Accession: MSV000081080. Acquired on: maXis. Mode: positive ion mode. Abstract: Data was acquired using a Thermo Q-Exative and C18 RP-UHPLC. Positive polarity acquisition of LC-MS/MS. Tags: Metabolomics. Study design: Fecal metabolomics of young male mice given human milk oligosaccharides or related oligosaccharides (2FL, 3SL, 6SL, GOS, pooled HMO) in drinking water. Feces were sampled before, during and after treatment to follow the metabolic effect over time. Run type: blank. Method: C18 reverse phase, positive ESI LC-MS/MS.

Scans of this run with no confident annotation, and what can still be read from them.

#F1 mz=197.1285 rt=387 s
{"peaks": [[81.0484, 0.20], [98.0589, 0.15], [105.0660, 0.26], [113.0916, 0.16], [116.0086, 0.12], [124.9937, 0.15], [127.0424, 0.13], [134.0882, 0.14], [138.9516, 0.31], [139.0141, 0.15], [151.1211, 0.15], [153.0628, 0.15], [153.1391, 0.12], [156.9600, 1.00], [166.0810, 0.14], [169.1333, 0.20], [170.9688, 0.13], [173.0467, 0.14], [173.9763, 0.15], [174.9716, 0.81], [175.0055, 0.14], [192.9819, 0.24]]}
Precursor loses CO to 169.1333, CO2 to 153.1391. Fragments with one fitting formula: 153.1391 C9H17N2+. No formula scored well. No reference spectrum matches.

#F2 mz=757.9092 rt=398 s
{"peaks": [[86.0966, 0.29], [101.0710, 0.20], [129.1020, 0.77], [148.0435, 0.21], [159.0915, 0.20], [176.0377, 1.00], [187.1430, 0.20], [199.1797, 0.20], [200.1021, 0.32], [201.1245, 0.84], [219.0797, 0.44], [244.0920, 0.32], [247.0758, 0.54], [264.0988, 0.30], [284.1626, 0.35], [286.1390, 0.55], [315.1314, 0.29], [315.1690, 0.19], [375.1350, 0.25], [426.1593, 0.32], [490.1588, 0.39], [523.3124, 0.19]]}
Fragments with one fitting formula: 101.0710 C4H9N2O+, 86.0966 C5H12N+. Commonly read as 86.0966 (leucine or isoleucine immonium), though other structures fit. No formula scored well. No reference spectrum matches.

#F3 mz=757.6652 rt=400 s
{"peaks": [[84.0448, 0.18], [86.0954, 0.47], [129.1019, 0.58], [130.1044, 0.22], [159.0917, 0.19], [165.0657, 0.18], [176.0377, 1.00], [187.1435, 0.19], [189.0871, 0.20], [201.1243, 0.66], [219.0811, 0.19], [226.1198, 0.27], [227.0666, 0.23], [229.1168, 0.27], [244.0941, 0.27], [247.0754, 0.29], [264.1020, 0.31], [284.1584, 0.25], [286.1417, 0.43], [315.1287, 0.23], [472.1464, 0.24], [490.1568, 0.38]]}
Fragments with one fitting formula: 86.0954 C5H12N+, 84.0448 C4H6NO+. Commonly read as 86.0954 (leucine or isoleucine immonium), 84.0448 (glutamate or glutamine fragment), though other structures fit. No formula scored well. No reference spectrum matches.
